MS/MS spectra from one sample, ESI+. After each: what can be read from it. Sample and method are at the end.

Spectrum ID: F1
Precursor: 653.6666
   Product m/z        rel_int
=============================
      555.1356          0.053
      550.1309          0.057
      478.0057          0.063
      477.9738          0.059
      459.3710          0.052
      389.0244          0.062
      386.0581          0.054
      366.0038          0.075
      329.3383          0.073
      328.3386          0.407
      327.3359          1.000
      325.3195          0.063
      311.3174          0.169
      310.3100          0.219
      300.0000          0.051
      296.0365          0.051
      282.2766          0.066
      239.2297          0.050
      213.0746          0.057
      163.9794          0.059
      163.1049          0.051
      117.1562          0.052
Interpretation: Ion formula probably C40H85N4O2+. This scan alone may not settle the call. (p = 0.86). Elutes at 406 s.
Annotated peaks: 310.3100 = C20H40NO+; 311.3174 = C18H39N4+; 325.3195 = C20H41N2O+; 327.3359 = C20H43N2O+

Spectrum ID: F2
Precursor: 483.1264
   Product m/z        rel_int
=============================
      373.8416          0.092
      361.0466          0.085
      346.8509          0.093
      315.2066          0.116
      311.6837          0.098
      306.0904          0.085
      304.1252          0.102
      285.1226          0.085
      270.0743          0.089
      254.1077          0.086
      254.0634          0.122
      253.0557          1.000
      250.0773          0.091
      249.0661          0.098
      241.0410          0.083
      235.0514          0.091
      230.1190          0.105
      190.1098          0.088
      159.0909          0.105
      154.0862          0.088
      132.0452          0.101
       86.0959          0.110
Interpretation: Low-mass fragments fit 86.0959 C5H12N+. Formula candidates: C20H23N2O12+ (score 0.10, explains 82%). Elutes at 234 s.

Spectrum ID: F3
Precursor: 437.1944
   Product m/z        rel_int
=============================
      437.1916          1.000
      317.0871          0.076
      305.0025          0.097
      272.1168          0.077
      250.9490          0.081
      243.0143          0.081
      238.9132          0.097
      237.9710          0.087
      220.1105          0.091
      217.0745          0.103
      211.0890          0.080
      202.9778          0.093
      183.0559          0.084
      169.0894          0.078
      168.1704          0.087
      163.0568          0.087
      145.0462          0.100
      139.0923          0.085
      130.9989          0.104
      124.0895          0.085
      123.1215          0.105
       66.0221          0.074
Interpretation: Ion formula probably C24H30NaO6+. This scan alone may not settle the call. Elutes at 364 s.

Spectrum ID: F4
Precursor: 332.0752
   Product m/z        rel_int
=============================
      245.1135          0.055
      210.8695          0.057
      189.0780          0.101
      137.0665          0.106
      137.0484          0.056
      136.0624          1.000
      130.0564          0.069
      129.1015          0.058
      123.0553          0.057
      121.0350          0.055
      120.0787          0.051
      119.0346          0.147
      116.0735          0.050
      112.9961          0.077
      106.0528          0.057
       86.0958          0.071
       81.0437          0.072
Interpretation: Tentatively Deoxyadenosine monophosphate, Nc1ncnc2c1ncn2C1CC(O)C(COP(=O)(O)O)O1 (C10H14N5O6P, [M+H]+). Likely class: Purine nucleotides. (p = 0.50). Elutes at 24 s.
Ranked candidates for C10H14N5O6P [M+H]+: Deoxyadenosine monophosphate, Nc1ncnc2c1ncn2C1CC(O)C(COP(=O)(O)O)O1 0.50; Nc1ncnc2c1ncn2C1CC(OP(=O)(O)O)C(CO)O1 0.06; other 0.44
Annotated peaks: 81.0437 = C4H5N2+; 86.0958 = C5H12N+; 123.0553 = C6H7N2O+; 129.1015 = C6H13N2O+

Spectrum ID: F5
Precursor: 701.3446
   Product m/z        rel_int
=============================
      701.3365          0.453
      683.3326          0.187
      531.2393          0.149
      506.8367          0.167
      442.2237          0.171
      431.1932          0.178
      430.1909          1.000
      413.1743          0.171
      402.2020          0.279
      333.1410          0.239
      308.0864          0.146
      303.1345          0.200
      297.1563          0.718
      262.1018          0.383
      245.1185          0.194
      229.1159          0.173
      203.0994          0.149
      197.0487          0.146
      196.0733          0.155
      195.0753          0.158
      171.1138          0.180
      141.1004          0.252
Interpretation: Precursor loses H2O to 683.3326. Elutes at 168 s.

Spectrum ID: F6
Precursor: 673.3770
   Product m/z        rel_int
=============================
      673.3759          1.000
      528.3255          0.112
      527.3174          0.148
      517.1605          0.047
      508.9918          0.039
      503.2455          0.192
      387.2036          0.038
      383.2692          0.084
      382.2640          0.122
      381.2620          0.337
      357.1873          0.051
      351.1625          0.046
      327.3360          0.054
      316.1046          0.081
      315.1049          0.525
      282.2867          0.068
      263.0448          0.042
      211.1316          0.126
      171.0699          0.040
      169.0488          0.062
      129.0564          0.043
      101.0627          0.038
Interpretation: Tentatively Rha-Rha-C10-C10, CCCCCCCC(CC(=O)O)OC(=O)CC(CCCCCCC)OC1OC(C)C(O)C(O)C1OC1OC(C)C(O)C(O)C1O or a related isomer (C32H58O13, [M+Na]+). Likely class: Fatty Acyls. (p = 0.62). Elutes at 411 s.
Ranked candidates for C32H58O13 [M+Na]+: Rha-Rha-C10-C10, CCCCCCCC(CC(=O)O)OC(=O)CC(CCCCCCC)OC1OC(C)C(O)C(O)C1OC1OC(C)C(O)C(O)C1O 0.62; CCCCCCCC(CC(=O)O)OC(=O)CC(CCCCCCC)OC1OC(C)C(O)C(OC2OC(C)C(O)C(O)C2O)C1O 0.06; CCCCCCCC(CC(=O)O)OC(=O)CC(CCCCCCC)OC1(OC2OC(C)C(O)C(O)C2O)COC(C)C(O)C1O 0.05; CCCCCC(C)C(CC(=O)O)OC(=O)CC(OC1OC(C)C(O)C(O)C1OC1OC(C)C(O)C(O)C1O)C(C)CCCCC 0.04; other 0.23
Annotated peaks: 169.0488 = C8H9O4+; 387.2036 = C19H31O8+; 527.3174 = C26H48NaO9+; 673.3759 = C32H58NaO13+ (precursor)

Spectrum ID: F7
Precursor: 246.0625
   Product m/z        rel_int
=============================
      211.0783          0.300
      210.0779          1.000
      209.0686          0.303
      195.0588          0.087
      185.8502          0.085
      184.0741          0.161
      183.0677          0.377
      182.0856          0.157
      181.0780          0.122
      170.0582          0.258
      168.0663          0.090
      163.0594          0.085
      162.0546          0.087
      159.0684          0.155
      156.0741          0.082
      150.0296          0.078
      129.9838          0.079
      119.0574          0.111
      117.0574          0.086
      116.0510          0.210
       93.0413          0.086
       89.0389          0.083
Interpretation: Ion formula probably C13H9N3NaO+. Another ion of the same compound would help confirm this. Much of the strong signal is not assigned to this ion. Elutes at 260 s.

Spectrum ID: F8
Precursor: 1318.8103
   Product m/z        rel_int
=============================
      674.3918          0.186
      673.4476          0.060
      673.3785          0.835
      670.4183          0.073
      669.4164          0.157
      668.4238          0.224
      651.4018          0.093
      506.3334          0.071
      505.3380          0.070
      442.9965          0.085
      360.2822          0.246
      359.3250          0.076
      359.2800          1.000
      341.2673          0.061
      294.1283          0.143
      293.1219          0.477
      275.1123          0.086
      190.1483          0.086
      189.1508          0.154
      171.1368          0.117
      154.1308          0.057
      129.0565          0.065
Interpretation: Ion formula probably C64H120NO26+. Another ion of the same compound would help confirm this. (p = 0.74). Elutes at 418 s.
Annotated peaks: 171.1368 = C10H19O2+; 275.1123 = C12H19O7+; 293.1219 = C12H21O8+; 294.1283 = C22H16N+; 341.2673 = C20H37O4+; 359.2800 = C20H39O5+; 505.3380 = C26H49O9+; 506.3334 = C25H48NO9+

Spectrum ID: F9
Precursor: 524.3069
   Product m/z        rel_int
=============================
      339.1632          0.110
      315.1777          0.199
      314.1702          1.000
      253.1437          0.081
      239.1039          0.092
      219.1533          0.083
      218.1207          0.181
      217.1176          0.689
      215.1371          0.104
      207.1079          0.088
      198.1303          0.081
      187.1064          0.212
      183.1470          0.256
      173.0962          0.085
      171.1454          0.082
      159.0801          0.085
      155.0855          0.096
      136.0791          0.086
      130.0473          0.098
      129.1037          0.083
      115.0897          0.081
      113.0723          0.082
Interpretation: Low-mass fragments fit 155.0855 C12H11+, 113.0723 C5H9N2O+. Elutes at 177 s.

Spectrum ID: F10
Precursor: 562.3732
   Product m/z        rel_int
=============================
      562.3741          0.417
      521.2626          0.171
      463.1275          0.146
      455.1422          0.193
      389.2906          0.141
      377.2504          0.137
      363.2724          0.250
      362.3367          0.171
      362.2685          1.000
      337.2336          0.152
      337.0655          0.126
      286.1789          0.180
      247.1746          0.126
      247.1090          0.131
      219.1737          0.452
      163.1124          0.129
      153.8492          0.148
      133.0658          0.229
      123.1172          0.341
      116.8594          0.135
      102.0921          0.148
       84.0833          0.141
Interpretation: Low-mass fragments fit 123.1172 C9H15+, 102.0921 C5H12NO+. Elutes at 356 s.

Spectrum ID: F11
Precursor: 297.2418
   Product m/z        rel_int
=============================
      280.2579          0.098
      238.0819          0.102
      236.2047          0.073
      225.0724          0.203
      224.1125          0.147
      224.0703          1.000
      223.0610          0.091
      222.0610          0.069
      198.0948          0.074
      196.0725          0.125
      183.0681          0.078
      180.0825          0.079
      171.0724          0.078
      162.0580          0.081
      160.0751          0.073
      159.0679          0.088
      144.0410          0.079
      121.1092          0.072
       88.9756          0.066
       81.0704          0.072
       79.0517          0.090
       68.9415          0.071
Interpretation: Ion formula probably C18H33O3+. The call may need more than this one scan. Much of the strong signal is not assigned to this ion. Elutes at 342 s.

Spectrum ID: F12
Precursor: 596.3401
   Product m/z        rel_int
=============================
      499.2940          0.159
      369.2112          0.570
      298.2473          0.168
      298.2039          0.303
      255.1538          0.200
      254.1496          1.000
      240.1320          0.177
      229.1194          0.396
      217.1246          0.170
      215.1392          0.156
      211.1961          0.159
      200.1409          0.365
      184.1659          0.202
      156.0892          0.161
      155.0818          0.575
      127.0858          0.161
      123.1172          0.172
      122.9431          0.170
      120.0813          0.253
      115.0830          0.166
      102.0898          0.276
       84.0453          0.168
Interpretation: Low-mass fragments fit 123.1172 C9H15+, 120.0813 C8H10N+, 84.0453 C4H6NO+. Elutes at 199 s.

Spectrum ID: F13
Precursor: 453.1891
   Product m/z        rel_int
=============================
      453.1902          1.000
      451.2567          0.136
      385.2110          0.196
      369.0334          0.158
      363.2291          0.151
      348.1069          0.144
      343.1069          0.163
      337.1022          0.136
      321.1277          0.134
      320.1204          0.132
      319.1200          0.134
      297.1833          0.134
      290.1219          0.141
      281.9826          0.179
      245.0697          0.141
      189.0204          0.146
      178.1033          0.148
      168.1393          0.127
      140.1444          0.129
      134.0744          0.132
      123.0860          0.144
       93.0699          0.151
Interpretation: Ion formula probably C24H30NaO7+. Another ion of the same compound would help confirm this. Much of the strong signal is not assigned to this ion. Elutes at 349 s.

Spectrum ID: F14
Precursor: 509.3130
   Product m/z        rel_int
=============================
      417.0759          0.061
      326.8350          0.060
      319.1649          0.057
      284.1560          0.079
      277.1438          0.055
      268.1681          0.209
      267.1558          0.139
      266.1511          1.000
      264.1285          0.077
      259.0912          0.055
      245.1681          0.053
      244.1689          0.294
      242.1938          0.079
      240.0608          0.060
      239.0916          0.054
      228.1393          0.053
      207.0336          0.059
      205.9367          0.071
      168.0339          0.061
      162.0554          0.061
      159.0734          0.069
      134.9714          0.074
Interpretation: Ion formula probably C32H42N2NaO2+. This scan alone may not settle the call. (p = 0.75). Elutes at 325 s.
Annotated peaks: 162.0554 = C9H8NO2+; 228.1393 = C15H18NO+; 266.1511 = C16H21NNaO+; 319.1649 = C20H24NaO2+

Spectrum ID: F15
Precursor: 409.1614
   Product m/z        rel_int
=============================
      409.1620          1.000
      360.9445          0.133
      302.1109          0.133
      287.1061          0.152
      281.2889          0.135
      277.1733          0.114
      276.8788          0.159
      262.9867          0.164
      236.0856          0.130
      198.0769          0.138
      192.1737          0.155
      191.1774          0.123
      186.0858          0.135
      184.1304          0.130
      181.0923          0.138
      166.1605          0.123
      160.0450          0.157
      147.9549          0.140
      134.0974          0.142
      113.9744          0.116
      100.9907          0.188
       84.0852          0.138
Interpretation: Ion formula probably C22H26NaO6+. This scan alone may not settle the call. Much of the strong signal is not assigned to this ion. Elutes at 336 s.

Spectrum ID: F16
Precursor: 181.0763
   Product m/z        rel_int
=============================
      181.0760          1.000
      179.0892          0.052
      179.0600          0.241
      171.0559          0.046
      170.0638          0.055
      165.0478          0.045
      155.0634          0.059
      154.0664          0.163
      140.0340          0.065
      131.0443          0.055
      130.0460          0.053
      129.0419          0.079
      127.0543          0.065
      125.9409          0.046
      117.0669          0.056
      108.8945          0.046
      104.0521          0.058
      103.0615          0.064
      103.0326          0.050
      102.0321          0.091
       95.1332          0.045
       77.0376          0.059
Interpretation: C12H9N2+; most likely C12H8N2 as [M+H]+. No structure assigned. Elutes at 293 s.

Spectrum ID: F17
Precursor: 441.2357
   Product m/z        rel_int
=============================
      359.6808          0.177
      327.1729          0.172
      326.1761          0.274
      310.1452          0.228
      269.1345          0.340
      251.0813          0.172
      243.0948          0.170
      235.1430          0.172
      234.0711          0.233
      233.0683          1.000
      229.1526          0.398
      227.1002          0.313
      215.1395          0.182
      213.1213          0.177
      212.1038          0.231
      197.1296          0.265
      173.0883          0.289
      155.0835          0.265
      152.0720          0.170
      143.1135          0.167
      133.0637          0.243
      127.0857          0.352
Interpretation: Ion formula probably C20H33N4O7+. The call may need more than this one scan. (p = 0.56). Elutes at 167 s.
Annotated peaks: 127.0857 = C6H11N2O+; 152.0720 = C8H10NO2+; 197.1296 = C10H17N2O2+; 212.1038 = C9H14N3O3+; 215.1395 = C10H19N2O3+; 235.1430 = C13H19N2O2+; 243.0948 = C5H15N4O7+; 269.1345 = C9H21N2O7+; 310.1452 = C19H20NO3+; 327.1729 = C19H23N2O3+

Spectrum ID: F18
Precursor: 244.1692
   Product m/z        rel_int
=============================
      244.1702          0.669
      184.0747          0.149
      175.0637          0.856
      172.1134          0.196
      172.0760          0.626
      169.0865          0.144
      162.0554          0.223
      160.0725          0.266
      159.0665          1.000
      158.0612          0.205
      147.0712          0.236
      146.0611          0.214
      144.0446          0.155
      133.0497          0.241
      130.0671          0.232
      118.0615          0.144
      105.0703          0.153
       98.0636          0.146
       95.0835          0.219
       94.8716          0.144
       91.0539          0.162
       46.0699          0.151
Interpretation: C16H22NO+; most likely C16H21NO as [M+H]+. No structure assigned. Much of the strong signal is not assigned to this ion. Elutes at 357 s.

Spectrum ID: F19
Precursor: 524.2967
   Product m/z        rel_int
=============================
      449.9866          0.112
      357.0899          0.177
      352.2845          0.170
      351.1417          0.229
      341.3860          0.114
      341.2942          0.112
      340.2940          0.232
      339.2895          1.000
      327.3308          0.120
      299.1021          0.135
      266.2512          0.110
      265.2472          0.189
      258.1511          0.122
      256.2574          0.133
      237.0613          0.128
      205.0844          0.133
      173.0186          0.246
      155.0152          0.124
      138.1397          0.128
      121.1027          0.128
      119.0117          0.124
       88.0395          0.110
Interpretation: Tentatively the lipid LPS 18:1 (C24H46NO9P, [M+H]+). Elutes at 404 s.

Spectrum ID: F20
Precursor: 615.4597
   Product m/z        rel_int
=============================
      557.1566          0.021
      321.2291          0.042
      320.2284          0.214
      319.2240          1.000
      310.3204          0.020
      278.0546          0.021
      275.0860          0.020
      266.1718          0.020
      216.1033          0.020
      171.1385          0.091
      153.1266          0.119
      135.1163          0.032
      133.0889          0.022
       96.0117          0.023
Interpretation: Ion formula C36H64NaO6+; adduct and structure open. This scan alone may not settle the call. (p = 0.90). Elutes at 417 s.
Annotated peaks: 153.1266 = C10H17O+; 171.1385 = C10H19O2+; 319.2240 = C18H32NaO3+

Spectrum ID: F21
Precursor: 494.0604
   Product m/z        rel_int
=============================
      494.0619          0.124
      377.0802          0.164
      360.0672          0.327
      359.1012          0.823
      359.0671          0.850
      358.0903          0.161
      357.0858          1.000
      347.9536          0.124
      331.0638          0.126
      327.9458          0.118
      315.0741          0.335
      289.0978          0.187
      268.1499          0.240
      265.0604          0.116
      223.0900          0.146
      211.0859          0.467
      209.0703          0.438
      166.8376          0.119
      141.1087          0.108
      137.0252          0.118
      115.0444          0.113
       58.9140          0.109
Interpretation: Ion formula probably C23H19Cl2N3NaO4+. This scan alone may not settle the call. (p = 0.54). Elutes at 285 s.
Annotated peaks: 223.0900 = C13H16ClO+; 347.9536 = C12H5Cl2N3NaO4+; 494.0619 = C23H19Cl2N3NaO4+ (precursor)

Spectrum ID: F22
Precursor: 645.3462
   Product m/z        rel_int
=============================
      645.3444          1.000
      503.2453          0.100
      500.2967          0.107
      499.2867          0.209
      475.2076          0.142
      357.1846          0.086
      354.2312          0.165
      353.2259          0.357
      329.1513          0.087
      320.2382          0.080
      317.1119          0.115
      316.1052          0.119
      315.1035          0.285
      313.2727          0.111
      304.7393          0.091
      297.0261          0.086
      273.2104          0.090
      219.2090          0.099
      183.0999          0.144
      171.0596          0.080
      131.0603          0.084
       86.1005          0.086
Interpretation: Ion formula probably C30H54NaO13+. (p = 0.79). Elutes at 378 s.
Annotated peaks: 183.0999 = C8H16NaO3+; 297.0261 = C12H9O9+; 313.2727 = C19H37O3+; 499.2867 = C24H44NaO9+; 645.3444 = C30H54NaO13+ (precursor)

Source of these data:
Species named by the depositors: Homo sapiens
MS platform: maXis
Preparation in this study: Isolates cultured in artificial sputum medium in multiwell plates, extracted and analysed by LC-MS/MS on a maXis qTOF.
Material: culture
Medium: artificial sputum medium
Study: CF Strains ASM Media
Accession: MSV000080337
